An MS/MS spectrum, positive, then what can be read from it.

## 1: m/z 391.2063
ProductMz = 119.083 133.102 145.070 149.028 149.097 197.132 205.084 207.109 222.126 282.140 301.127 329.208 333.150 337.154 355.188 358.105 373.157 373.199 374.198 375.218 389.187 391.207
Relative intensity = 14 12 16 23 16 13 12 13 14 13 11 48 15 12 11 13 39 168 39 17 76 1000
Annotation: Ion formula probably C20H32NaO6+. Confidence 0.66. It comes off at 211 s.
Peaks: m/z 391.207 precursor | m/z 373.199 C20H30NaO5+ loss of H2O | m/z 329.208 C19H30NaO3+ loss of CH2O3 | m/z 197.132 C15H17+ | m/z 149.097 C10H13O+ | m/z 133.102 C10H13+

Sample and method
Source given for the study: animalia
MS platform: maXis
Preparation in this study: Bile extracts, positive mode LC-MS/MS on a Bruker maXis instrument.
Material: bile
Method: positive mode LC-MS/MS, maXis
Title: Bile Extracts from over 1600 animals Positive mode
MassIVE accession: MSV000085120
